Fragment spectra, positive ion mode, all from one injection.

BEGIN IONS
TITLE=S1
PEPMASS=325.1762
183.085 13
182.081 100 C9H12NO3+
165.073 8
164.070 72 C9H10NO2+
136.075 27 C8H10NO+
126.091 10 C7H12NO+
124.074 5 C7H10NO+
83.085 5 C6H11+
END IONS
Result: Ion formula probably C16H25N2O5+. This scan alone may not settle the call. Confidence 0.70. Retention 2.5 min.

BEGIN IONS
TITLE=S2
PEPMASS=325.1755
325.177 5 precursor
183.083 15
182.082 70 C9H12NO3+
165.073 11
164.070 88 C9H10NO2+
137.078 5
136.075 100 C8H10NO+
126.089 14
124.077 11
83.086 9 C6H11+
END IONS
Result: C16H25N2O5+; most likely C16H24N2O5 as [M+H]+. No structure assigned. This scan alone may not settle the call. Confidence 0.73. Retention 2.5 min.

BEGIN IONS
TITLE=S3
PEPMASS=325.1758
325.177 9 precursor
200.090 21
183.066 9
182.081 43 C9H12NO3+
165.054 8 C9H9O3+
164.069 24 C9H10NO2+
136.074 17
127.094 11
126.090 100 C7H12NO+
83.085 16 C6H11+
END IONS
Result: C16H25N2O5+; most likely C16H24N2O5 as [M+H]+. No structure assigned. This scan alone may not settle the call. Confidence 0.73. Retention 2.6 min.

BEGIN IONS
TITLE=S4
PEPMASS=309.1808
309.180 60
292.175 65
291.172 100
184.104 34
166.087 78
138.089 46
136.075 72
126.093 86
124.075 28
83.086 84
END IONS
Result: Ion formula probably C16H25N2O4+. Retention 2.6 min.

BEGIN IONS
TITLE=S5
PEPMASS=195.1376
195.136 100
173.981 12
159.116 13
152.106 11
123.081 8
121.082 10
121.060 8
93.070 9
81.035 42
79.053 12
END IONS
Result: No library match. No confident formula. Precursor loses 2 H2O to 159.116. Fragments with one fitting formula: 123.081 C8H11O+, 93.070 C7H9+. Retention 2.7 min.

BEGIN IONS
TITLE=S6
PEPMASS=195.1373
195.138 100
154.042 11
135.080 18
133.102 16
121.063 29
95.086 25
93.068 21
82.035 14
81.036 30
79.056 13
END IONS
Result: Ion formula probably C12H19O2+. Retention 2.7 min.

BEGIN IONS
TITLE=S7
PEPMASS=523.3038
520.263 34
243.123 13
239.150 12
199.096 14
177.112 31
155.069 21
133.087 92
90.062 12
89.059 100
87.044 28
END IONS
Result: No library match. No confident formula. Fragments with one fitting formula: 89.059 C4H9O2+, 87.044 C4H7O2+. Retention 2.7 min.

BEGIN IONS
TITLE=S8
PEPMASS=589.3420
586.803 13
586.303 19
287.149 11 C14H23O6+
239.148 12 C10H23O6+
199.097 12 C10H15O4+
195.120 10
177.112 34 C8H17O4+
133.085 83 C6H13O3+
89.059 100 C4H9O2+
87.043 22 C4H7O2+
END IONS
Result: Ion formula probably C26H53O14+. This scan alone may not settle the call. Confidence 0.69. Retention 2.7 min.

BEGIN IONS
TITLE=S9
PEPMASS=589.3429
586.809 10
586.305 12
327.201 16 C14H31O8+
243.121 10 C12H19O5+
239.154 16
177.113 23
133.086 96 C6H13O3+
111.044 10 C6H7O2+
89.059 100 C4H9O2+
87.043 21 C4H7O2+
END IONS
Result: Ion formula probably C26H53O14+. Confidence 0.55. Retention 2.7 min.

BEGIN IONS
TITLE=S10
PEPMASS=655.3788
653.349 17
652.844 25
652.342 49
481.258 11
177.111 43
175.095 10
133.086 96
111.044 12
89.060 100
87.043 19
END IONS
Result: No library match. No confident formula. Fragments with one fitting formula: 133.086 C6H13O3+, 89.060 C4H9O2+. Retention 2.7 min.

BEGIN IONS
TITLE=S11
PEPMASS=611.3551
608.319 14
327.196 16 C21H27O3+
182.093 9
177.111 18
166.089 9
133.085 56
95.048 8 C6H7O+
90.063 10
89.059 100
87.045 9
END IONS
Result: Ion formula probably C34H52NaO8+. Confidence 0.80. Retention 2.7 min.

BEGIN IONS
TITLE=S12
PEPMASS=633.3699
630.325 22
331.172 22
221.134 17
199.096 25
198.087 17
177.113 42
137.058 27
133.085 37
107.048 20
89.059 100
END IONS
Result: Ion formula probably C28H57O15+. This scan alone may not settle the call. Retention 2.8 min.

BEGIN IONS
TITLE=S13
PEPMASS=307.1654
307.165 56 precursor
290.141 21
289.154 100 C16H21N2O3+ (loss of H2O)
273.132 5
272.130 16
164.071 9 C9H10NO2+
150.055 14 C8H8NO2+
140.107 8 C8H14NO+
138.092 10 C8H12NO+
122.059 6 C7H8NO+
END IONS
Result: C16H23N2O4+; most likely C16H22N2O4 as [M+H]+. No structure assigned. Confidence 0.76. Retention 2.8 min.

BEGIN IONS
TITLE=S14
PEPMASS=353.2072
289.151 5
183.083 12
182.081 100 C9H12NO3+
166.083 4
165.071 8
164.070 91 C9H10NO2+
137.078 4
136.074 69
126.093 6
83.086 6 C6H11+
END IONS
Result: Ion formula probably C18H29N2O5+. This scan alone may not settle the call. Confidence 0.83. Retention 2.8 min.

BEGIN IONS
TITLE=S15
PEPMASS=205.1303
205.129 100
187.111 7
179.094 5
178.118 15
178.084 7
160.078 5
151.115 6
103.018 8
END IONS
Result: The ion is C10H18N2NaO+. This scan alone may not settle the call. Retention 2.8 min.

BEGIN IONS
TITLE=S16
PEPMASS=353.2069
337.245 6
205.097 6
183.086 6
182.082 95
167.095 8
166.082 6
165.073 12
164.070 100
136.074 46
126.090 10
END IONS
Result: Ion formula probably C18H29N2O5+. This scan alone may not settle the call. Retention 2.9 min.

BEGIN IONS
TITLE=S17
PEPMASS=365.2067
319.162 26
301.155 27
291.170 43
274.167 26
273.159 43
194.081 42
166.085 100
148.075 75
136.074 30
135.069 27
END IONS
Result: Ion formula probably C19H29N2O5+. This scan alone may not settle the call. Retention 2.9 min.

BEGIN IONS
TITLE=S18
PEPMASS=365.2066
319.165 27 C17H23N2O4+ (loss of C2H6O)
301.156 12
291.170 54 C16H23N2O3+ (loss of C3H6O2)
273.156 27
231.149 21 C14H19N2O+
194.080 34 C10H12NO3+
166.086 100 C9H12NO2+
148.075 41 C9H10NO+
138.090 27
136.074 16
END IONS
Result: Ion formula probably C19H29N2O5+. Confidence 0.75. Retention 2.9 min.

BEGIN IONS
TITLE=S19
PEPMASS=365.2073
319.163 45 C17H23N2O4+ (loss of C2H6O)
301.152 31
292.179 29
291.168 69
273.157 56
238.110 27
231.150 26
194.079 36
166.086 100 C9H12NO2+
148.076 31 C9H10NO+
END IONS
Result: Ion formula probably C19H29N2O5+. This scan alone may not settle the call. Confidence 0.74. Retention 2.9 min.

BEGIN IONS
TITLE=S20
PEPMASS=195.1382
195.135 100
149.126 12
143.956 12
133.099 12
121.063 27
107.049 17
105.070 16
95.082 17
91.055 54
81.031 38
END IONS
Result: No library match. No confident formula. Fragments with one fitting formula: 107.049 C7H7O+, 105.070 C8H9+, 91.055 C7H7+. Retention 2.9 min.

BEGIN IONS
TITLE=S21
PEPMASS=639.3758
637.352 25
594.341 27
593.331 100 C33H45N4O6+ (loss of C2H6O)
469.252 24
468.248 78 C26H34N3O5+
344.171 45 C16H26NO7+
329.153 31 C23H21O2+
301.155 30 C17H21N2O3+
180.097 23 C5H14N3O4+
126.090 34 C7H12NO+
END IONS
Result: C35H51N4O7+; most likely C35H50N4O7 as [M+H]+. No structure assigned. This scan alone may not settle the call. Confidence 0.84. Retention 2.9 min.

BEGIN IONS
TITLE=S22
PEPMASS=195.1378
195.139 100 precursor
159.116 12 C12H15+ (loss of 2 H2O)
149.096 13 C10H13O+ (loss of C2H6O)
133.102 9
95.086 16 C7H11+
91.053 18 C7H7+
83.050 8
81.069 12 C6H9+
81.033 46 C5H5O+
79.052 24
END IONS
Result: C12H19O2+; most likely C12H18O2 as [M+H]+. No structure assigned. Confidence 0.78. Retention 2.9 min.
Structure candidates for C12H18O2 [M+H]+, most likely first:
- C=C(C)C1CC=C(C)C(OC(C)=O)C1 (10%)
- 1-hydroxy-8-methyltricyclo[5.2.2.04,8]undecan-3-one, CC12CC3(O)CCC1CCC2C(=O)C3 (5%)
- 1-(furan-2-ylmethyl)-2-methylcyclohexan-1-ol, CC1CCCCC1(O)Cc1ccco1 (3%)
- not listed (82%)

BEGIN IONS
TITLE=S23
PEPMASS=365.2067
319.166 18 C17H23N2O4+ (loss of C2H6O)
291.170 35 C16H23N2O3+ (loss of C3H6O2)
273.158 37 C16H21N2O2+ (loss of C3H8O3)
259.147 18
194.081 26 C10H12NO3+
166.086 100 C9H12NO2+
152.069 17 C8H10NO2+
148.076 56 C9H10NO+
136.075 27 C8H10NO+
134.059 18
END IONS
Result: Ion formula probably C19H29N2O5+. Confidence 0.75. Retention 3.0 min.

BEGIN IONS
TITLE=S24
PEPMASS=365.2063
319.164 50 C17H23N2O4+ (loss of C2H6O)
301.154 24 C17H21N2O3+ (loss of C2H8O2)
292.176 20
291.170 58 C16H23N2O3+ (loss of C3H6O2)
273.160 51 C16H21N2O2+ (loss of C3H8O3)
240.125 16
231.150 22
222.114 15
166.085 100 C9H12NO2+
148.076 32 C9H10NO+
END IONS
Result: Ion formula probably C19H29N2O5+. Confidence 0.75. Retention 3.0 min.

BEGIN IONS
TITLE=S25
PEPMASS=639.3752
639.375 24 precursor
594.340 32
593.331 100 C33H45N4O6+ (loss of C2H6O)
468.248 87 C26H34N3O5+
344.174 59 C22H22N3O+
343.163 37 C19H23N2O4+
329.150 24 C18H21N2O4+
285.159 36 C17H21N2O2+
211.124 31
184.101 22
END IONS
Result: C35H51N4O7+; most likely C35H50N4O7 as [M+H]+. No structure assigned. This scan alone may not settle the call. Confidence 0.87. Retention 3.0 min.

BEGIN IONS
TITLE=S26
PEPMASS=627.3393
310.183 18
309.181 100 C16H25N2O4+
293.187 19 C19H23N3+•
292.170 22
291.170 81 C16H23N2O3+
275.174 11 C16H23N2O2+
184.097 87 C9H14NO3+
166.087 33 C9H12NO2+
150.089 22 C7H10N4+•
126.092 40
END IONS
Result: Ion formula probably C33H47N4O8+. Confidence 0.58. Retention 3.0 min.

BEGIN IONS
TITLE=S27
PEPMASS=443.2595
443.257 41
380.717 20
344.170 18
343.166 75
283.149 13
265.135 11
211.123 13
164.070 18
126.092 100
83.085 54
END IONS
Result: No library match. No confident formula. Fragments with one fitting formula: 126.092 C7H12NO+, 83.085 C6H11+. Retention 3.1 min.

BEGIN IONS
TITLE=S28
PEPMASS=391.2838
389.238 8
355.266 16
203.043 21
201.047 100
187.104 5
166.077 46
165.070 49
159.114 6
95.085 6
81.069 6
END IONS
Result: Ion formula probably C24H39O4+. This scan alone may not settle the call. Some main peaks are unassigned, so the spectrum may be mixed. Retention 3.1 min.

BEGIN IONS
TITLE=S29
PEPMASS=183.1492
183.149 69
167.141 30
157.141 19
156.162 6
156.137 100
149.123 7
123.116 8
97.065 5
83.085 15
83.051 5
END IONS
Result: The ion is C10H19N2O+. This scan alone may not settle the call. Retention 3.1 min.

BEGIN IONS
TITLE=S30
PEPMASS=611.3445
611.344 18 precursor
294.189 14
293.186 100 C16H25N2O3+
275.175 13 C16H23N2O2+
233.165 3
168.102 29 C9H14NO2+
150.091 25 C9H12NO+
126.090 3
108.081 7 C7H10N+
END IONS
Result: Ion formula probably C33H47N4O7+. Confidence 0.82. Retention 3.2 min.

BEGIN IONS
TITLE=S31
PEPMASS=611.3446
611.343 19 precursor
593.335 4 C33H45N4O6+ (loss of H2O)
294.188 16
293.186 100 C16H25N2O3+
275.176 10 C16H23N2O2+
169.105 4
168.102 31 C9H14NO2+
150.091 28 C9H12NO+
126.091 4
108.080 9 C7H10N+
END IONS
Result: C33H47N4O7+; most likely C33H46N4O7 as [M+H]+. No structure assigned. This scan alone may not settle the call. Confidence 0.75. Retention 3.2 min.

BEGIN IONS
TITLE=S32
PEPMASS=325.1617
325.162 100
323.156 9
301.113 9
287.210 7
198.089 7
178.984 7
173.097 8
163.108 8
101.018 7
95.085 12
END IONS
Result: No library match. No confident formula. Precursor loses C6H10O5 to 163.108. Fragments with one fitting formula: 95.085 C7H11+. Retention 3.2 min.

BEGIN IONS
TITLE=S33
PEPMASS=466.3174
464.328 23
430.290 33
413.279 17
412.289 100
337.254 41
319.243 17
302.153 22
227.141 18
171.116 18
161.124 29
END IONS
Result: Ion formula probably C26H44NO6+. Retention 3.2 min.

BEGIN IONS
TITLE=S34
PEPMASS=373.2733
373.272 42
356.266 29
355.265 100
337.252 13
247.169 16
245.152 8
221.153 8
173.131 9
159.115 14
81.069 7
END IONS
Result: The ion is C24H37O3+. Retention 3.2 min.
